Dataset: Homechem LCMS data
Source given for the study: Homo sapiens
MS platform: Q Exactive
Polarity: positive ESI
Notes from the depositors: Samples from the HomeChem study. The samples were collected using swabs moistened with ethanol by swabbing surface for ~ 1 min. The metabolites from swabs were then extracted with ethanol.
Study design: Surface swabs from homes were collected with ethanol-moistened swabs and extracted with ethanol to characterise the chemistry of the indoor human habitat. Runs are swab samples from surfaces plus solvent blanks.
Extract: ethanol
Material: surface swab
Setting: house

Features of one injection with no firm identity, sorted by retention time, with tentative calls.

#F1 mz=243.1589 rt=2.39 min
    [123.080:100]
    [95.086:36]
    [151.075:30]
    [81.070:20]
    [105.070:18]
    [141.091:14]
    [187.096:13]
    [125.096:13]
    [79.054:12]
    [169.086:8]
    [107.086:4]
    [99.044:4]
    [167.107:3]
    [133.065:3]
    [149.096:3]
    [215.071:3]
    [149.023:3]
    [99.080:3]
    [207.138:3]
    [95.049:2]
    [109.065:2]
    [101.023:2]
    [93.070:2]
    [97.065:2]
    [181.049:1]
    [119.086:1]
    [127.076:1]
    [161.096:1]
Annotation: Ion C13H23O4+, likely [M+H]+ of C13H22O4; structure open.
Peaks: 187.096 = C9H15O4+ loss of C4H8; 169.086 = C9H13O3+ loss of C4H10O; 141.091 = C8H13O2+; 125.096 = C8H13O+; 123.080 = C8H11O+; 105.070 = C8H9+; 95.086 = C7H11+; 81.070 = C6H9+; 79.054 = C6H7+

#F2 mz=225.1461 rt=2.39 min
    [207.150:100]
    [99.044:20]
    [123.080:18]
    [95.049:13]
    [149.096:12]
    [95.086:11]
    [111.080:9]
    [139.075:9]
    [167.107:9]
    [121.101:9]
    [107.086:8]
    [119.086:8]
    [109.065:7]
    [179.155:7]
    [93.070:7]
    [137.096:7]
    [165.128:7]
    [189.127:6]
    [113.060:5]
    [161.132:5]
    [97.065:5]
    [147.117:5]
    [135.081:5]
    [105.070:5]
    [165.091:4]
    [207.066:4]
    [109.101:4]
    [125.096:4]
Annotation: Fragments with one fitting formula: 149.096 C10H13O+.

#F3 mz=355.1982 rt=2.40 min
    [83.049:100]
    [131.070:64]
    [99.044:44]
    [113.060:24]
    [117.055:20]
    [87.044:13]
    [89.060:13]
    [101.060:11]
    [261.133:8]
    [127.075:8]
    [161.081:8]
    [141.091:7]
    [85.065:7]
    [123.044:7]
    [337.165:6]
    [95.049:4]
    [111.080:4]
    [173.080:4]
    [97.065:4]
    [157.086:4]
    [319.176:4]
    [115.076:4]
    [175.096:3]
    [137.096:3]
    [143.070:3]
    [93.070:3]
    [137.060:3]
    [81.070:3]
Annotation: Tentative formulas, best first: C16H27N4O5+ 0.16. Fragments with one fitting formula: 141.091 C8H13O2+, 131.070 C6H11O3+, 127.075 C7H11O2+, 123.044 C7H7O2+, 117.055 C5H9O3+, 113.060 C6H9O2+, 101.060 C5H9O2+, 99.044 C5H7O2+, 89.060 C4H9O2+, 87.044 C4H7O2+, 85.065 C5H9O+, 83.049 C5H7O+.

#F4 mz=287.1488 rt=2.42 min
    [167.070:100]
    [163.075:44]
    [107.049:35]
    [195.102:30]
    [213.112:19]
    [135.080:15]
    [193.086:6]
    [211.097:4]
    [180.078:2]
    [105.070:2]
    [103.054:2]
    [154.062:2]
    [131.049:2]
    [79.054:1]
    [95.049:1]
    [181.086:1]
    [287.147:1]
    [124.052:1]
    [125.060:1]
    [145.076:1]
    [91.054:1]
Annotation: Tentatively COc1cc(CCCO)cc(OC)c1OC(CO)CO (C14H22O6, [M+H]+). Likely class: Benzene and substituted derivatives.
Possible structures for C14H22O6 [M+H]+ (probability): 0.68 COc1cc(CCCO)cc(OC)c1OC(CO)CO; 0.32 not listed
Peaks: 287.147 = precursor; 213.112 = C11H17O4+ loss of C3H6O2; 195.102 = C11H15O3+ loss of C3H8O3; 193.086 = C11H13O3+ loss of C3H10O3; 167.070 = C9H11O3+; 135.080 = C9H11O+; 107.049 = C7H7O+

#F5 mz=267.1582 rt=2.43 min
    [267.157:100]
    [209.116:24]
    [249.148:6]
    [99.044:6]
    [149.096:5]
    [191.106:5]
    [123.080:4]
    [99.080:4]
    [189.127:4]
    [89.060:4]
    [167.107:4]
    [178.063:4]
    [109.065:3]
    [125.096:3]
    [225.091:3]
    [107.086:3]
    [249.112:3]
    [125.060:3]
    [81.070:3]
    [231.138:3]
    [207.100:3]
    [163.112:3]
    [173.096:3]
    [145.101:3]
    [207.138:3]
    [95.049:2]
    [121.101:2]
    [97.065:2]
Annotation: Neutral losses: H2O to 249.148, 2 H2O to 231.138, C2H4O2 to 207.138. Fragments with one fitting formula: 163.112 C11H15O+, 149.096 C10H13O+, 145.101 C11H13+, 125.096 C8H13O+, 125.060 C7H9O2+, 123.080 C8H11O+, 121.101 C9H13+, 109.065 C7H9O+, 107.086 C8H11+, 99.080 C6H11O+, 99.044 C5H7O2+, 97.065 C6H9O+, 95.049 C6H7O+, 89.060 C4H9O2+, 81.070 C6H9+. Commonly read as 89.060 (polyethylene glycol unit), though other structures fit.

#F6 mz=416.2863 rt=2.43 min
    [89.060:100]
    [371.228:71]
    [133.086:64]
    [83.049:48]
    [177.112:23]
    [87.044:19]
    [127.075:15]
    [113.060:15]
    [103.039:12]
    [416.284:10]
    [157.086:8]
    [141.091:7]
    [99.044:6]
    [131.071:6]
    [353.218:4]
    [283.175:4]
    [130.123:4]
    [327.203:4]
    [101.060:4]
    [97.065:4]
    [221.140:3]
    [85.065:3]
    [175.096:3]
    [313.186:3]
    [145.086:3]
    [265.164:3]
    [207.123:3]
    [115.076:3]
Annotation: Tentative composition C18H42NO9+. A better scan would help confirm this.
Peaks: 416.284 = precursor; 371.228 = C16H35O9+ loss of C2H7N; 353.218 = C16H33O8+ loss of C2H9NO; 283.175 = C12H27O7+; 177.112 = C8H17O4+; 157.086 = C8H13O3+; 141.091 = C8H13O2+; 133.086 = C6H13O3+; 131.071 = C6H11O3+; 127.075 = C7H11O2+; 113.060 = C6H9O2+; 103.039 = C4H7O3+; 99.044 = C5H7O2+; 89.060 = C4H9O2+; 87.044 = C4H7O2+; 83.049 = C5H7O+

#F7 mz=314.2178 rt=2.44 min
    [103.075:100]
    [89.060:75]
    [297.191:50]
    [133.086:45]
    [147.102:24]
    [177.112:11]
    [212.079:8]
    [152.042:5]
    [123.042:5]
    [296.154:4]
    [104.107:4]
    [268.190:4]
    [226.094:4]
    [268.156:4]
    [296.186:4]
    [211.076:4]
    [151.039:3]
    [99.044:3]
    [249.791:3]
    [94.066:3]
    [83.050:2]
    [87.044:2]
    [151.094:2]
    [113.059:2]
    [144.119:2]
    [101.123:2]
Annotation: [M+NH4]+ of C13H28O7, probably hexaethylene glycol monomethyl ether, COCCOCCOCCOCCOCCOCCO. Likely class: Organooxygen compounds.
Possible structures for C13H28O7 [M+NH4]+ (probability): 0.79 hexaethylene glycol monomethyl ether, COCCOCCOCCOCCOCCOCCO; 0.21 not listed
Peaks: 297.191 = C13H29O7+ loss of NH3; 147.102 = C7H15O3+; 133.086 = C6H13O3+; 103.075 = C5H11O2+; 89.060 = C4H9O2+

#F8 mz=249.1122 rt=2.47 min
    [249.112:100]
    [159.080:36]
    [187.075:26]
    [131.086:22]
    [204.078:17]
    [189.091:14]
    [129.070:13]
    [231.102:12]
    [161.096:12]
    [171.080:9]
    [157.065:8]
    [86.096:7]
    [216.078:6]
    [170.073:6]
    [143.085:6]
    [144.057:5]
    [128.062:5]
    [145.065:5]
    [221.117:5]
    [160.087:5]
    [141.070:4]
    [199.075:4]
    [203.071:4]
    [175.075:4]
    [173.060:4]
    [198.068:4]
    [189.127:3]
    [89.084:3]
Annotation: Neutral losses: H2O to 231.102, CO to 221.117, C2H6O to 203.071, C2H4O2 to 189.091. Fragments with one fitting formula: 160.087 C9H10N3+, 143.085 C11H11+, 141.070 C11H9+, 131.086 C10H11+, 129.070 C10H9+, 86.096 C5H12N+. Commonly read as 86.096 (leucine or isoleucine immonium), though other structures fit.

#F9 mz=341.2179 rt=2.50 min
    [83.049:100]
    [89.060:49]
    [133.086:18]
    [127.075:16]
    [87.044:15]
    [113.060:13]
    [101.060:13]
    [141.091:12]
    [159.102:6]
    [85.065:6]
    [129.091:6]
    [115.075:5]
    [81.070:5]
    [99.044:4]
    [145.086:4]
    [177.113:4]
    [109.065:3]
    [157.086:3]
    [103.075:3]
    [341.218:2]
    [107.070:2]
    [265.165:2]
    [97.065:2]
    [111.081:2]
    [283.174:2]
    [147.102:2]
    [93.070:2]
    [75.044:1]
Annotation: Tentatively COCCOCCOCCOCCOCCOCCOCCO (C15H32O8, [M+H]+). Likely class: Organooxygen compounds. A better scan would help confirm this.
Possible structures for C15H32O8 [M+H]+ (probability): 0.55 COCCOCCOCCOCCOCCOCCOCCO; 0.45 not listed
Peaks: 341.218 = precursor; 159.102 = C8H15O3+; 141.091 = C8H13O2+; 133.086 = C6H13O3+; 129.091 = C7H13O2+; 127.075 = C7H11O2+; 115.075 = C6H11O2+; 113.060 = C6H9O2+; 101.060 = C5H9O2+; 99.044 = C5H7O2+; 89.060 = C4H9O2+; 87.044 = C4H7O2+; 85.065 = C5H9O+; 83.049 = C5H7O+; 81.070 = C6H9+

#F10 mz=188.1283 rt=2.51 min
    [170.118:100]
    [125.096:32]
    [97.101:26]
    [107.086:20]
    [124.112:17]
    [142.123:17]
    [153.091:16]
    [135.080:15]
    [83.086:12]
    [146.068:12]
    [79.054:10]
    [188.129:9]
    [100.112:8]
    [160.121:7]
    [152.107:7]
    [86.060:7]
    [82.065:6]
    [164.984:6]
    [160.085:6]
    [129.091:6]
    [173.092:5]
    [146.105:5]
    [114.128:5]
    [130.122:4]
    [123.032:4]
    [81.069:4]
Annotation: Tentatively 9-amino-9-oxononanoic acid, NC(=O)CCCCCCCC(=O)O (C9H17NO3, [M+H]+). Likely class: Fatty Acyls.
Possible structures for C9H17NO3 [M+H]+ (probability): 0.51 9-amino-9-oxononanoic acid, NC(=O)CCCCCCCC(=O)O; 0.07 8-amino-7-oxononanoic acid, CC(N)C(=O)CCCCCC(=O)O; 0.05 8-amino-2-methyl-8-oxooctanoic acid, CC(CCCCCC(N)=O)C(=O)O; 0.37 not listed
Peaks: 188.129 = precursor; 170.118 = C9H16NO2+ loss of H2O; 153.091 = C9H13O2+ loss of H2O + NH3; 152.107 = C9H14NO+ loss of 2 H2O; 142.123 = C8H16NO+ loss of CH2O2; 135.080 = C9H11O+ loss of 2 H2O + NH3; 130.122 = C7H16NO+ loss of C2H2O2; 129.091 = C7H13O2+ loss of C2H5NO; 125.096 = C8H13O+ loss of CH5NO2; 124.112 = C8H14N+ loss of CH2O2 + H2O; 114.128 = C7H16N+ loss of C2H2O3; 107.086 = C8H11+ loss of CH7NO3; 100.112 = C6H14N+ loss of C3H4O3; 97.101 = C7H13+ loss of C2H5NO3; 86.060 = C4H8NO+; 83.086 = C6H11+; 82.065 = C5H8N+; 81.069 = C6H9+; 79.054 = C6H7+

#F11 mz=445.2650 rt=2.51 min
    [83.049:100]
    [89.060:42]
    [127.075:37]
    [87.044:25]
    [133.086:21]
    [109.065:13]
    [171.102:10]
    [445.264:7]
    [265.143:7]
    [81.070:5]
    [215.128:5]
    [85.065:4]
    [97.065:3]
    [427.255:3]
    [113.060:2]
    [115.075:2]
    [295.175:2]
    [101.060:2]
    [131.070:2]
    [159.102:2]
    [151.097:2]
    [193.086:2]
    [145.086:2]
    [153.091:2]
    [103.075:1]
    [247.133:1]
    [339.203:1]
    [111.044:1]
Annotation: Ion C19H41O11+, likely [M+H]+ of C19H40O11; structure open.
Peaks: 445.264 = precursor; 215.128 = C11H19O4+; 171.102 = C9H15O3+; 133.086 = C6H13O3+; 127.075 = C7H11O2+; 109.065 = C7H9O+; 89.060 = C4H9O2+; 87.044 = C4H7O2+; 83.049 = C5H7O+; 81.070 = C6H9+

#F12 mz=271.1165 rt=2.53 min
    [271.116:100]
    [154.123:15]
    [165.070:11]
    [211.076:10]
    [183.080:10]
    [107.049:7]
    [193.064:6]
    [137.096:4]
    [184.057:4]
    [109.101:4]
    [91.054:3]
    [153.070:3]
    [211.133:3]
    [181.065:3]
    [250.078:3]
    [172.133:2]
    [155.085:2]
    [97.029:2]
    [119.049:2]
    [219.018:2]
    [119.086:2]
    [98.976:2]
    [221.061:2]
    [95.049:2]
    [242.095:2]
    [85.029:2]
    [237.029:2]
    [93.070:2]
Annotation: Tentative composition C11H20NaO6+. This ion alone may not settle the call.

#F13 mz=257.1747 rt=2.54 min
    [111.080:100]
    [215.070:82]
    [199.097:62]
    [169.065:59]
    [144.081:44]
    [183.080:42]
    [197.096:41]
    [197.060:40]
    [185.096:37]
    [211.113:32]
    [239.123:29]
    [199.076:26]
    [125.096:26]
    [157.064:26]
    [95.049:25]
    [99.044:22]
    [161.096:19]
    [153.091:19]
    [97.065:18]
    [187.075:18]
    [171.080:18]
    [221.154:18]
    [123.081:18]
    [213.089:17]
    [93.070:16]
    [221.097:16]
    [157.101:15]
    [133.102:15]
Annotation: Ion formula C14H25O4+; adduct and structure open. A better scan would help confirm this.

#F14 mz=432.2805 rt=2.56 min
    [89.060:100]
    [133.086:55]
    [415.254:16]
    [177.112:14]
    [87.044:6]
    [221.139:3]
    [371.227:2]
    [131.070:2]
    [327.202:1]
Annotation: [M+NH4]+ of C18H38O10, probably Nonaethylene glycol, OCCOCCOCCOCCOCCOCCOCCOCCOCCO. Likely class: Organooxygen compounds.
Possible structures for C18H38O10 [M+NH4]+ (probability): 0.88 Nonaethylene glycol, OCCOCCOCCOCCOCCOCCOCCOCCOCCO; 0.12 not listed
Peaks: 415.254 = C18H39O10+ loss of NH3; 177.112 = C8H17O4+; 133.086 = C6H13O3+; 89.060 = C4H9O2+; 87.044 = C4H7O2+

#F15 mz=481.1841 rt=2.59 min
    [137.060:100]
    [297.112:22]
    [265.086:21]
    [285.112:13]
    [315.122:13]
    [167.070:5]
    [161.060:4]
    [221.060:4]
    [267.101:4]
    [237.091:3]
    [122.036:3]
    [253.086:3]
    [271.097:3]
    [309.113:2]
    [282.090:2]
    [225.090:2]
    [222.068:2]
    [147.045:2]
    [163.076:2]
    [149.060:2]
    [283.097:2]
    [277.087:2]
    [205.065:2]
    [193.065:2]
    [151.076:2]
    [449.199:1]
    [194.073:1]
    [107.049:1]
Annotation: Tentative composition C27H29O8+.
Peaks: 315.122 = C18H19O5+; 297.112 = C18H17O4+; 285.112 = C17H17O4+; 265.086 = C17H13O3+; 221.060 = C15H9O2+; 167.070 = C9H11O3+; 161.060 = C10H9O2+; 137.060 = C8H9O2+
